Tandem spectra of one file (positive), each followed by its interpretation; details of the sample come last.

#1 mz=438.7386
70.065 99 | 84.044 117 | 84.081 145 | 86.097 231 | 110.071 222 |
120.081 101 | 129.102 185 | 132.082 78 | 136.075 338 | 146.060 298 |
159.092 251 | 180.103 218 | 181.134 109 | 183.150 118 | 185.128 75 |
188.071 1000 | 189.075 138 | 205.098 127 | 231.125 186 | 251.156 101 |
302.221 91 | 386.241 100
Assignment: Small ions: 86.097 C5H12N+, 84.081 C5H10N+, 84.044 C4H6NO+, 70.065 C4H8N+. Commonly read as 86.097 (leucine or isoleucine immonium), though other structures fit. Retention time: 3.6 min.

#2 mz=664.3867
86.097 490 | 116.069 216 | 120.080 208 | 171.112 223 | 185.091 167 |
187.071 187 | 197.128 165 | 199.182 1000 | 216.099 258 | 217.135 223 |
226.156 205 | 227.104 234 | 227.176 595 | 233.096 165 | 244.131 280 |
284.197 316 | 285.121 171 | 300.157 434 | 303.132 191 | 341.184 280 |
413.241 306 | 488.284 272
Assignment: Small ions: 116.069 C5H10NO2+, 86.097 C5H12N+. Commonly read as 86.097 (leucine or isoleucine immonium), though other structures fit. Retention time: 3.6 min.

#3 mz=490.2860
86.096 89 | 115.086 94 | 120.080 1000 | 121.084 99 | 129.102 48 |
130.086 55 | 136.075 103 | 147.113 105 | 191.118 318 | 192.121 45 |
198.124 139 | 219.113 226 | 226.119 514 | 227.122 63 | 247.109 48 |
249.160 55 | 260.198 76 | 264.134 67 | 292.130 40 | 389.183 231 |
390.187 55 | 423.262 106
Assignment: Small ions: 115.086 C5H11N2O+, 86.096 C5H12N+. Retention time: 3.6 min.

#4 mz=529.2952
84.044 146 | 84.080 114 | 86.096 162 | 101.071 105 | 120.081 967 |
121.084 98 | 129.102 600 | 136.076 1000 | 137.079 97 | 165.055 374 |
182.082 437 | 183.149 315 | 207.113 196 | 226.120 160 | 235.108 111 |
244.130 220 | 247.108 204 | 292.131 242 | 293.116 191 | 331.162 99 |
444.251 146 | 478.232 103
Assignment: Small ions: 101.071 C4H9N2O+, 86.096 C5H12N+, 84.080 C5H10N+, 84.044 C4H6NO+. Commonly read as 86.096 (leucine or isoleucine immonium), though other structures fit. Retention time: 3.6 min.

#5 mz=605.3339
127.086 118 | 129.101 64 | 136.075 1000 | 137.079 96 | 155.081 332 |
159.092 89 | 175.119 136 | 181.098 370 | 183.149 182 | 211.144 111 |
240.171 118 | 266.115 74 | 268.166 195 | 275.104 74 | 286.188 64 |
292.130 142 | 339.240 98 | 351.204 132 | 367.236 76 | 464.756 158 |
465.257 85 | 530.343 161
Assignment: No annotation. Retention time: 3.7 min.

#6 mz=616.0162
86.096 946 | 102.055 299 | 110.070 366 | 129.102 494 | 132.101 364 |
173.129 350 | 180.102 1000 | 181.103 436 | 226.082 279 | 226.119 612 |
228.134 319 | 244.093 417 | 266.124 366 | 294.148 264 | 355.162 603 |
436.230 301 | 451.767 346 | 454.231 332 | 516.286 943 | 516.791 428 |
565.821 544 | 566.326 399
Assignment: Small ions: 102.055 C4H8NO2+, 86.096 C5H12N+. Commonly read as 86.096 (leucine or isoleucine immonium), though other structures fit. Retention time: 3.7 min.

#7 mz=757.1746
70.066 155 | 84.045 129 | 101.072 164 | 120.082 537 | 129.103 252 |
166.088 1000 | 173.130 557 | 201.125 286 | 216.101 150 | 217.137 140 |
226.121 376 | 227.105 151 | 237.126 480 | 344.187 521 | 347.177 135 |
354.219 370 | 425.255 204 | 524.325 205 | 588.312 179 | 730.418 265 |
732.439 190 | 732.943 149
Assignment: Small ions: 101.072 C4H9N2O+, 84.045 C4H6NO+, 70.066 C4H8N+. Commonly read as 70.066 (proline immonium), though other structures fit. Retention time: 3.7 min.

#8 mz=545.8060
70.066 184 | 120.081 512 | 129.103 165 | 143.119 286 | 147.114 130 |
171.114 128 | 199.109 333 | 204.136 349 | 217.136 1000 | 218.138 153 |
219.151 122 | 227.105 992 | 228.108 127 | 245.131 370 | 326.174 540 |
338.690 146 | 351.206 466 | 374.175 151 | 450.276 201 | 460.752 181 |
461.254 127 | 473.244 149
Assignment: Small ions: 70.066 C4H8N+. Commonly read as 70.066 (proline immonium), though other structures fit. Retention time: 3.7 min.

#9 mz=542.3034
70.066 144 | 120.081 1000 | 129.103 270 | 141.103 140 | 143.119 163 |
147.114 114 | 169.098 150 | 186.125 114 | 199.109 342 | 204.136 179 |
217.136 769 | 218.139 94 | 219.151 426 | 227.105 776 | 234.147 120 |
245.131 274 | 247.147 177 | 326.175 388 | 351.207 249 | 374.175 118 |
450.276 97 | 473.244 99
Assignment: Small ions: 141.103 C7H13N2O+, 70.066 C4H8N+. Retention time: 3.7 min.

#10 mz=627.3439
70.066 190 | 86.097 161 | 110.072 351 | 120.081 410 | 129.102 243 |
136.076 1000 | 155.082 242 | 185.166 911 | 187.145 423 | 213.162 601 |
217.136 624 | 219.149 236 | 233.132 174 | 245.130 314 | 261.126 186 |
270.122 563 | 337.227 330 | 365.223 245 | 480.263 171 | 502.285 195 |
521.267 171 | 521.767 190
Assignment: Small ions: 86.097 C5H12N+, 70.066 C4H8N+. Commonly read as 86.097 (leucine or isoleucine immonium), 70.066 (proline immonium), though other structures fit. Retention time: 3.7 min.

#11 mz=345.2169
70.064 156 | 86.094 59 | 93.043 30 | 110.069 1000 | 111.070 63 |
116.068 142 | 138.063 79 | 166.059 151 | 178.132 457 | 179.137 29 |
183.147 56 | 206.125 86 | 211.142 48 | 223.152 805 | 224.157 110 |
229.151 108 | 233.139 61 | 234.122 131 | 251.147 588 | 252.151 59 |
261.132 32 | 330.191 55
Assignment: Reads as magnesium adduct ion (MgC13H34N2O5Na+). Retention time: 3.7 min.

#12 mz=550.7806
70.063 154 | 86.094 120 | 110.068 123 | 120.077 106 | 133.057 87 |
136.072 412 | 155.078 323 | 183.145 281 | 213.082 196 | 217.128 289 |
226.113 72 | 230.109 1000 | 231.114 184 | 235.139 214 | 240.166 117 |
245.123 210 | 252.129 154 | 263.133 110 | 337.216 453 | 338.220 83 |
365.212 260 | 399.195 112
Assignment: Small ions: 86.094 C5H12N+, 70.063 C4H8N+. Commonly read as 70.063 (proline immonium), though other structures fit. Retention time: 3.8 min.

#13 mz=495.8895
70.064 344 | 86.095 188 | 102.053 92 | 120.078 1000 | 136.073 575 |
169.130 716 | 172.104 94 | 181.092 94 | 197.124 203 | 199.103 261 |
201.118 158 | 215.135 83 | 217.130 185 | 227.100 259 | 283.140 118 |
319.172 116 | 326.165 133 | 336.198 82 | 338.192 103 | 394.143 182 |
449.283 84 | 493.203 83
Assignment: Small ions: 102.053 C4H8NO2+, 86.095 C5H12N+, 70.064 C4H8N+. Commonly read as 86.095 (leucine or isoleucine immonium), 70.064 (proline immonium), though other structures fit. Retention time: 3.9 min.

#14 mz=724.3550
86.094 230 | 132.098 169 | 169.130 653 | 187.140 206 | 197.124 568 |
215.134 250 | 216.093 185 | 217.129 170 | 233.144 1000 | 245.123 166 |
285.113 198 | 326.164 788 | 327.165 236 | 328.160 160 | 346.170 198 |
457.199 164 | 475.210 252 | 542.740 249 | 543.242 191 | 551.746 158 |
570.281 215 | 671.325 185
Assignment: Small ions: 86.094 C5H12N+. Commonly read as 86.094 (leucine or isoleucine immonium), though other structures fit. Retention time: 3.9 min.

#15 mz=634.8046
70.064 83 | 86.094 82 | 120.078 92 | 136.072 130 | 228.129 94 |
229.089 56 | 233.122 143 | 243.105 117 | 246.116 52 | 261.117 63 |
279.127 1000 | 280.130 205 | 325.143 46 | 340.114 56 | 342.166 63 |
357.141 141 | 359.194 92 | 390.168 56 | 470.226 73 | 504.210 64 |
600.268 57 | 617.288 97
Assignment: Small ions: 86.094 C5H12N+, 70.064 C4H8N+. Retention time: 3.9 min.

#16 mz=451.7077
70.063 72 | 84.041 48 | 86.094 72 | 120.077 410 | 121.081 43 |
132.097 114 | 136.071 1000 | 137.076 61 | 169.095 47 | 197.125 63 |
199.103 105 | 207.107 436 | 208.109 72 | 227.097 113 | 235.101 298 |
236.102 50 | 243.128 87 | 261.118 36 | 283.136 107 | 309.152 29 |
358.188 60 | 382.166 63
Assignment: Small ions: 86.094 C5H12N+, 70.063 C4H8N+. Retention time: 3.9 min.

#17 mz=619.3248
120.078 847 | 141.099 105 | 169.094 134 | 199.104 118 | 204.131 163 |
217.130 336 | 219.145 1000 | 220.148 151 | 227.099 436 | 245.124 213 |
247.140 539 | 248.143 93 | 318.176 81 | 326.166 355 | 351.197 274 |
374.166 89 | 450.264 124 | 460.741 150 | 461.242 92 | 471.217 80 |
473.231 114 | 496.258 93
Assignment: Ion formula probably C33H43N6O6+. Retention time: 4.0 min.
Peak formulas, by exact mass: m/z 326.166 C15H24N3O5+; m/z 374.166 C19H24N3O5+; m/z 496.258 C31H34N3O3+

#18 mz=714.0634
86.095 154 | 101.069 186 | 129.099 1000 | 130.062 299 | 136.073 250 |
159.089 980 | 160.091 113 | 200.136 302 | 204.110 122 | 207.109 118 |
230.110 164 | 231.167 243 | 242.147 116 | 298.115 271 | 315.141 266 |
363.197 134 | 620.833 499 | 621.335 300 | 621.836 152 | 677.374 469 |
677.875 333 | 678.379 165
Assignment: Small ions: 101.069 C4H9N2O+, 86.095 C5H12N+. Commonly read as 86.095 (leucine or isoleucine immonium), though other structures fit. Retention time: 4.0 min.

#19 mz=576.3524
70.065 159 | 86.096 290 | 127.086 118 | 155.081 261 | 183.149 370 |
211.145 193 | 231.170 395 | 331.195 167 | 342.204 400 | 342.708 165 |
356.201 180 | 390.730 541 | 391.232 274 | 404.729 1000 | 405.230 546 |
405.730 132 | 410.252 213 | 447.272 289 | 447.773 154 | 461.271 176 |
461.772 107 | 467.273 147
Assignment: Small ions: 86.096 C5H12N+, 70.065 C4H8N+. Commonly read as 86.096 (leucine or isoleucine immonium), 70.065 (proline immonium), though other structures fit. Retention time: 4.0 min.

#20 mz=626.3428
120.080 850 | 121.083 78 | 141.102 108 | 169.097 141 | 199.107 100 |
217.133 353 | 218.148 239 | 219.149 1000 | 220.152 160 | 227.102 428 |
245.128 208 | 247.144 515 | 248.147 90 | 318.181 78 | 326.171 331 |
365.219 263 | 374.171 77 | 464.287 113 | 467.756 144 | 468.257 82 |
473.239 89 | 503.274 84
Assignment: Losses from the precursor: C6H10O5 to 464.287. Retention time: 4.1 min.

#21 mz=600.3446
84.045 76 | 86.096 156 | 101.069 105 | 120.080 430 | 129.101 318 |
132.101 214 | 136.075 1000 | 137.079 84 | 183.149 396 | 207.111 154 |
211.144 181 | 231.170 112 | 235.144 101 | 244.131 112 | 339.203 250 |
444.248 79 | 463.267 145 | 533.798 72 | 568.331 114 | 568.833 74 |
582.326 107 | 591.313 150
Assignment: Small ions: 101.069 C4H9N2O+, 86.096 C5H12N+, 84.045 C4H6NO+. Commonly read as 86.096 (leucine or isoleucine immonium), though other structures fit. Retention time: 4.1 min.

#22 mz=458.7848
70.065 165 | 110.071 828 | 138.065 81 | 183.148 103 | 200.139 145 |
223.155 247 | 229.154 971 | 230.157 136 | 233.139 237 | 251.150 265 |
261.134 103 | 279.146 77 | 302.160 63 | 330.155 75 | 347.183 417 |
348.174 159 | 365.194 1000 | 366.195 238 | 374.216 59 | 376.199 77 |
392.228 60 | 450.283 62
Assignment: Small ions: 70.065 C4H8N+. Commonly read as 70.065 (proline immonium), though other structures fit. Retention time: 4.2 min.

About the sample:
Organism or sample type: Mus musculus
Acquired on: impact
Preparation in this study: C18 reversed-phase UHPLC, Bruker Maxis Impact QTOF, positive polarity data-dependent MS/MS; 5 µL injection; samples in 96-well plates.
Method: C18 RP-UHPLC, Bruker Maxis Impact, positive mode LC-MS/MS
Keywords: GNPS, Metabolomics, mus musculus
